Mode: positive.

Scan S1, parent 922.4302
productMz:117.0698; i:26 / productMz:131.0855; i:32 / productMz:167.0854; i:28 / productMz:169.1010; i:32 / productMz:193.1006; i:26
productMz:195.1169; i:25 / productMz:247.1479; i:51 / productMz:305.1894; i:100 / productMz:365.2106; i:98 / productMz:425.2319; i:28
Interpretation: By mass alone: 169.1010 C13H13+, 131.0855 C10H11+, 117.0698 C9H9+. It comes off at 286 s.

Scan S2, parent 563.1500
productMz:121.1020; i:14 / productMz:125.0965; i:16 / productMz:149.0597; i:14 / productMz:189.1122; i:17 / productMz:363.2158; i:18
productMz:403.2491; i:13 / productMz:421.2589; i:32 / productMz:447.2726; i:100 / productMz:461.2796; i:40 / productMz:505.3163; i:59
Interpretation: By mass alone: 125.0965 C8H13O+. It comes off at 295 s.

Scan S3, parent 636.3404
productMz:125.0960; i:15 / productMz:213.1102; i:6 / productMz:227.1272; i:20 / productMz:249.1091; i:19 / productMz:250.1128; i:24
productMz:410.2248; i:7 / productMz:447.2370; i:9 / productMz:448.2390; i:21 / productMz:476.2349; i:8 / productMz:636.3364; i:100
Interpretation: No annotation. It comes off at 304 s.

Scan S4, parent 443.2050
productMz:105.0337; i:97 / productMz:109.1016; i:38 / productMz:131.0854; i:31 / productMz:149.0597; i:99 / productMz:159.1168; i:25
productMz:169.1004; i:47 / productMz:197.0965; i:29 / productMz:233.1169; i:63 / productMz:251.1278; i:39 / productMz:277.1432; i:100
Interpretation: By mass alone: 169.1004 C13H13+, 159.1168 C12H15+, 131.0854 C10H11+, 109.1016 C8H13+. It comes off at 313 s.

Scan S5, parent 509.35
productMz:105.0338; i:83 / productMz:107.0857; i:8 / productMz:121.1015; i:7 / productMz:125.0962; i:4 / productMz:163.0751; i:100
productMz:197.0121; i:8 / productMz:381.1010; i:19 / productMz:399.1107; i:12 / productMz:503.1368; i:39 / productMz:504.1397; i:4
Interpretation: By mass alone: 107.0857 C8H11+. It comes off at 330 s.

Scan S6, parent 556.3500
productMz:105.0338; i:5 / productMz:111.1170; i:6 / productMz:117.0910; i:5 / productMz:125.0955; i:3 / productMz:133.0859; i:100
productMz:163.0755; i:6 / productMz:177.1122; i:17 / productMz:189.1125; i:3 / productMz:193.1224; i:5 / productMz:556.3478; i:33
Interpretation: By mass alone: 111.1170 C8H15+. It comes off at 332 s.

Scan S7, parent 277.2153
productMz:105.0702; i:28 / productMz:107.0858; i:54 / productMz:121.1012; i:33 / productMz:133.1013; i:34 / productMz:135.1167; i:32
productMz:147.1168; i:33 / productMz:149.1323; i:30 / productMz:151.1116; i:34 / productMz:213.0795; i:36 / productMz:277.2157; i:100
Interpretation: By mass alone: 149.1323 C11H17+, 147.1168 C11H15+, 135.1167 C10H15+, 133.1013 C10H13+, 107.0858 C8H11+, 105.0702 C8H9+. It comes off at 335 s.

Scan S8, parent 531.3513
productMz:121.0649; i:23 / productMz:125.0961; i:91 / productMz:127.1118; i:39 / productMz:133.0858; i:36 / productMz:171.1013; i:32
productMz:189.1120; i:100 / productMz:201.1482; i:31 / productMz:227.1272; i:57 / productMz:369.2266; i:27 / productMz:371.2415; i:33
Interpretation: By mass alone: 127.1118 C8H15O+, 121.0649 C8H9O+. It comes off at 346 s.

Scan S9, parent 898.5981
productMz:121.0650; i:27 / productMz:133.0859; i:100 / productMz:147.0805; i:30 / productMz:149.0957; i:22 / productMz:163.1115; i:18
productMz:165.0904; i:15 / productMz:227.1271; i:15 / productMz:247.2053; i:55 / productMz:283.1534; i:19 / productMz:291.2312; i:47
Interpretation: By mass alone: 121.0650 C8H9O+. It comes off at 346 s.

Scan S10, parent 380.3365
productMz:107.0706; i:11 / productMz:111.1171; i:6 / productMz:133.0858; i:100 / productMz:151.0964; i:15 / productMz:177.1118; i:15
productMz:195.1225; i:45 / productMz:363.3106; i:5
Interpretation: By mass alone: 111.1171 C8H15+, 107.0706 C4H11O3+. It comes off at 361 s.

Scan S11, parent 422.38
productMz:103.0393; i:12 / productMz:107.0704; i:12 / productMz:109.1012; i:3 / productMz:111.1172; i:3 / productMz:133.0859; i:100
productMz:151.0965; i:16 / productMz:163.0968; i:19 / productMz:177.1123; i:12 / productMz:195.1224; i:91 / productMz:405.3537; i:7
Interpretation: By mass alone: 107.0704 C4H11O3+, 103.0393 C4H7O3+. It comes off at 387 s.

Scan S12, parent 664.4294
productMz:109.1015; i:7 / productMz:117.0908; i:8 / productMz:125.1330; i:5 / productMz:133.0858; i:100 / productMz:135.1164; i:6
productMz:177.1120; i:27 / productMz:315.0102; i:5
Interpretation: By mass alone: 135.1164 C10H15+, 109.1015 C8H13+. It comes off at 407 s.

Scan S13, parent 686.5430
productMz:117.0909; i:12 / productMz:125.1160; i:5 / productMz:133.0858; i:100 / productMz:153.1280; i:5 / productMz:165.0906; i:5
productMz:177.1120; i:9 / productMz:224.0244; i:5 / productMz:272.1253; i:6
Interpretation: By mass alone: 153.1280 C10H17O+. It comes off at 412 s.

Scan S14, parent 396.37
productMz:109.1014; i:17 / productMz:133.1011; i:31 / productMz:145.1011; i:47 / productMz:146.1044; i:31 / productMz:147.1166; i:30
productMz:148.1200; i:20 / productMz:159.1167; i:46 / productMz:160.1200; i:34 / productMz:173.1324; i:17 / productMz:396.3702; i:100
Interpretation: Best ion formula, uncertain: C29H47+. Likely class: Steroids and steroid derivatives. What was isolated is the M+1 isotope of that ion. (p = 0.86). It comes off at 455 s.

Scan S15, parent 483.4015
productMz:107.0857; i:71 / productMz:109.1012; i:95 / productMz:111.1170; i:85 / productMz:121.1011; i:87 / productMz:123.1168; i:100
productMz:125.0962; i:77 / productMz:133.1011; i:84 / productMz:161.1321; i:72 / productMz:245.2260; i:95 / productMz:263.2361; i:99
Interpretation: By mass alone: 161.1321 C12H17+, 133.1011 C10H13+, 125.0962 C8H13O+, 123.1168 C9H15+, 111.1170 C8H15+, 109.1012 C8H13+, 107.0857 C8H11+. It comes off at 456 s.

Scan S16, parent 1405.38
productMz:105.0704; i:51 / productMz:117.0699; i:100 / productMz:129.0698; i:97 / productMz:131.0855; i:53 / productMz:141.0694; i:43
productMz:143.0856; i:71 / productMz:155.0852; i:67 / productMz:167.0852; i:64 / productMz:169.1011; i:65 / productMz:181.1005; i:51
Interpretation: By mass alone: 169.1011 C13H13+, 155.0852 C12H11+, 143.0856 C11H11+, 141.0694 C11H9+, 131.0855 C10H11+, 129.0698 C10H9+, 117.0699 C9H9+, 105.0704 C8H9+. It comes off at 458 s.

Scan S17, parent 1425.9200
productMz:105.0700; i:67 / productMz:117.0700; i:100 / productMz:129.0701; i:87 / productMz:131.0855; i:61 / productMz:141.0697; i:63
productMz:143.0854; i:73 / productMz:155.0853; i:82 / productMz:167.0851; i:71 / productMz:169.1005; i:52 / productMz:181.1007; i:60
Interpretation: By mass alone: 169.1005 C13H13+, 155.0853 C12H11+, 143.0854 C11H11+, 141.0697 C11H9+, 131.0855 C10H11+, 129.0701 C10H9+, 117.0700 C9H9+, 105.0700 C8H9+. It comes off at 460 s.

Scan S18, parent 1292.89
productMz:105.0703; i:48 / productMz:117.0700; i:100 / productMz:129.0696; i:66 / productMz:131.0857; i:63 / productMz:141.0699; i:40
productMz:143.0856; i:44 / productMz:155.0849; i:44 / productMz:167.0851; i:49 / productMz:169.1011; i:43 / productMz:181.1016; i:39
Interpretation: By mass alone: 169.1011 C13H13+, 155.0849 C12H11+, 143.0856 C11H11+, 141.0699 C11H9+, 131.0857 C10H11+, 129.0696 C10H9+, 117.0700 C9H9+, 105.0703 C8H9+. It comes off at 460 s.

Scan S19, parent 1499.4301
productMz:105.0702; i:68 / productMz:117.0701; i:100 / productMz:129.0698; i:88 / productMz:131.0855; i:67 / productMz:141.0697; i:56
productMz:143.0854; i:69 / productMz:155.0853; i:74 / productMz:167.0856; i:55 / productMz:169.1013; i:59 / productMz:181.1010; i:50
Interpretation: By mass alone: 169.1013 C13H13+, 155.0853 C12H11+, 143.0854 C11H11+, 141.0697 C11H9+, 131.0855 C10H11+, 129.0698 C10H9+, 117.0701 C9H9+, 105.0702 C8H9+. It comes off at 460 s.

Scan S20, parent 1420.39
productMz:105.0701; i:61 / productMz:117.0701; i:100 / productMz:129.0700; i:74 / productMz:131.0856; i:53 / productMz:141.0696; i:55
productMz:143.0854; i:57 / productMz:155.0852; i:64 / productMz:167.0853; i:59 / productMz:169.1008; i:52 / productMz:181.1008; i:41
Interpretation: By mass alone: 169.1008 C13H13+, 155.0852 C12H11+, 143.0854 C11H11+, 141.0696 C11H9+, 131.0856 C10H11+, 129.0700 C10H9+, 117.0701 C9H9+, 105.0701 C8H9+. It comes off at 460 s.

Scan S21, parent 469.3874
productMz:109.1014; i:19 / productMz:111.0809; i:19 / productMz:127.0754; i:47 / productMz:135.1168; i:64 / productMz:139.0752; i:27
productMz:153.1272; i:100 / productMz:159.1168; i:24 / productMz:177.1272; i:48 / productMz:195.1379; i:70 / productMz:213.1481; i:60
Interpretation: By mass alone: 159.1168 C12H15+, 135.1168 C10H15+, 127.0754 C7H11O2+, 111.0809 C7H11O+, 109.1014 C8H13+. It comes off at 462 s.

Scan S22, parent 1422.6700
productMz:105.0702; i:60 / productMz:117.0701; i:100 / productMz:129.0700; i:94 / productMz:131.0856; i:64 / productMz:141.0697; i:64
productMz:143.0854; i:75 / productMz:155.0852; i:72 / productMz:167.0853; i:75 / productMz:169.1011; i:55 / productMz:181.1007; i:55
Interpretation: By mass alone: 169.1011 C13H13+, 155.0852 C12H11+, 143.0854 C11H11+, 141.0697 C11H9+, 131.0856 C10H11+, 129.0700 C10H9+, 117.0701 C9H9+, 105.0702 C8H9+. It comes off at 467 s.

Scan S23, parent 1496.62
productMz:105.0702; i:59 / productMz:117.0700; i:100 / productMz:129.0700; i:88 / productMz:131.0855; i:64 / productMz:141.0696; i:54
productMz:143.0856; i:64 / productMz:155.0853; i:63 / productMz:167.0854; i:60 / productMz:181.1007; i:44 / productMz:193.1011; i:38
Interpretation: By mass alone: 155.0853 C12H11+, 143.0856 C11H11+, 141.0696 C11H9+, 131.0855 C10H11+, 129.0700 C10H9+, 117.0700 C9H9+, 105.0702 C8H9+. It comes off at 467 s.

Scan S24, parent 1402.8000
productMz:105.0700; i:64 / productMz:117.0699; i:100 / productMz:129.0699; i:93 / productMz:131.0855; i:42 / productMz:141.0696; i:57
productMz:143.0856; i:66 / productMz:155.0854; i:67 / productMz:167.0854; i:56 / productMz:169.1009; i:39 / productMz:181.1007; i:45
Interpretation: By mass alone: 169.1009 C13H13+, 155.0854 C12H11+, 143.0856 C11H11+, 141.0696 C11H9+, 131.0855 C10H11+, 129.0699 C10H9+, 117.0699 C9H9+, 105.0700 C8H9+. It comes off at 467 s.

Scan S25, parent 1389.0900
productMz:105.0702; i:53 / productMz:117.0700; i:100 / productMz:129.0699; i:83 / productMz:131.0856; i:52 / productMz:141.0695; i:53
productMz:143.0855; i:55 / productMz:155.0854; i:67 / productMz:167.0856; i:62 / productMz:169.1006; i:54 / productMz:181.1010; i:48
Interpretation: By mass alone: 169.1006 C13H13+, 155.0854 C12H11+, 143.0855 C11H11+, 141.0695 C11H9+, 131.0856 C10H11+, 129.0699 C10H9+, 117.0700 C9H9+, 105.0702 C8H9+. It comes off at 467 s.

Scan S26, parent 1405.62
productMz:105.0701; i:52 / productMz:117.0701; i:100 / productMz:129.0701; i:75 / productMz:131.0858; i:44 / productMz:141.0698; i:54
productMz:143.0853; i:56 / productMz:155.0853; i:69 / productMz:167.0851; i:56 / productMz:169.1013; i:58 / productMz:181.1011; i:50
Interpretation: By mass alone: 169.1013 C13H13+, 155.0853 C12H11+, 143.0853 C11H11+, 141.0698 C11H9+, 131.0858 C10H11+, 129.0701 C10H9+, 117.0701 C9H9+, 105.0701 C8H9+. It comes off at 467 s.

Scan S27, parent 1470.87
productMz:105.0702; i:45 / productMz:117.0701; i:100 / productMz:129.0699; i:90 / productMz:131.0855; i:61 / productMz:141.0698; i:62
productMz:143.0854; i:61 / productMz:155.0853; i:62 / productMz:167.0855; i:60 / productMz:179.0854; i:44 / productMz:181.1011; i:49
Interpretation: By mass alone: 155.0853 C12H11+, 143.0854 C11H11+, 141.0698 C11H9+, 131.0855 C10H11+, 129.0699 C10H9+, 117.0701 C9H9+, 105.0702 C8H9+. It comes off at 468 s.

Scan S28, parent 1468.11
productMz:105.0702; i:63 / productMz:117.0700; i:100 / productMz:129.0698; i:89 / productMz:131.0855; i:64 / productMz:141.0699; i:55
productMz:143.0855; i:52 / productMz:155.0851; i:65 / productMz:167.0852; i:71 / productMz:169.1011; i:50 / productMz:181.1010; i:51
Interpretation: By mass alone: 169.1011 C13H13+, 155.0851 C12H11+, 143.0855 C11H11+, 141.0699 C11H9+, 131.0855 C10H11+, 129.0698 C10H9+, 117.0700 C9H9+, 105.0702 C8H9+. It comes off at 468 s.

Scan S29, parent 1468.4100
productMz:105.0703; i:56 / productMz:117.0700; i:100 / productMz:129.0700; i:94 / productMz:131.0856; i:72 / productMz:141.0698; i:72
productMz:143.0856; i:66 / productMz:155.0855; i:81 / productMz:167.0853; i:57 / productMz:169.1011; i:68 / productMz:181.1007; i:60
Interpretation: By mass alone: 169.1011 C13H13+, 155.0855 C12H11+, 143.0856 C11H11+, 141.0698 C11H9+, 131.0856 C10H11+, 129.0700 C10H9+, 117.0700 C9H9+, 105.0703 C8H9+. It comes off at 468 s.

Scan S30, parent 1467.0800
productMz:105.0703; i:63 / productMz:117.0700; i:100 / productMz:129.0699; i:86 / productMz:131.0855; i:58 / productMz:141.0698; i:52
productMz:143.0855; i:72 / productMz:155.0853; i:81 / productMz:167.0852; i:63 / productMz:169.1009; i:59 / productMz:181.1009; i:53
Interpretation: By mass alone: 169.1009 C13H13+, 155.0853 C12H11+, 143.0855 C11H11+, 141.0698 C11H9+, 131.0855 C10H11+, 129.0699 C10H9+, 117.0700 C9H9+, 105.0703 C8H9+. It comes off at 469 s.

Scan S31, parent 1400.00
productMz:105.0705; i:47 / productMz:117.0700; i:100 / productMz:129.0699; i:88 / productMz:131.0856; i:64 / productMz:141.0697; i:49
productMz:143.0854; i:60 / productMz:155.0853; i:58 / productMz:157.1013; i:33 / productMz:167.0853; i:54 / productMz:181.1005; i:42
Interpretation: By mass alone: 157.1013 C12H13+, 155.0853 C12H11+, 143.0854 C11H11+, 141.0697 C11H9+, 131.0856 C10H11+, 129.0699 C10H9+, 117.0700 C9H9+, 105.0705 C8H9+. It comes off at 469 s.

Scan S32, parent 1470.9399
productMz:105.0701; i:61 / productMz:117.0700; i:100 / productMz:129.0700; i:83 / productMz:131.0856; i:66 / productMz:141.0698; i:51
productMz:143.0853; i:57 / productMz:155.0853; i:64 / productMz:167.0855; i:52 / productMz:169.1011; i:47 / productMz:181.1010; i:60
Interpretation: By mass alone: 169.1011 C13H13+, 155.0853 C12H11+, 143.0853 C11H11+, 141.0698 C11H9+, 131.0856 C10H11+, 129.0700 C10H9+, 117.0700 C9H9+, 105.0701 C8H9+. It comes off at 469 s.

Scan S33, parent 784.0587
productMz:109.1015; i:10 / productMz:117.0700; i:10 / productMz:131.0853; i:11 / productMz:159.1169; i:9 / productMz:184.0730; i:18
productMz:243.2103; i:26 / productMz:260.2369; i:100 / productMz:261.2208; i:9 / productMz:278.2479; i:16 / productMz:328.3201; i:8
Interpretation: By mass alone: 159.1169 C12H15+, 131.0853 C10H11+, 117.0700 C9H9+, 109.1015 C8H13+. It comes off at 471 s.

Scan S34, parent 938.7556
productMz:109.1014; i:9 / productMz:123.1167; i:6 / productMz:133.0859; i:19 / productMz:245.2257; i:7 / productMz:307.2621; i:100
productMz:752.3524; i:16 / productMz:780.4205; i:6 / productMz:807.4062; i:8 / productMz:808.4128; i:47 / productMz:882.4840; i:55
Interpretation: By mass alone: 123.1167 C9H15+, 109.1014 C8H13+. It comes off at 495 s.

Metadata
The study covers: Homo sapiens, Felis catus
Mass spectrometer: qExactive
This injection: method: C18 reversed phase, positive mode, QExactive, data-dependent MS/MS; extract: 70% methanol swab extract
Data set: Fermentation Festival Samples GNPS
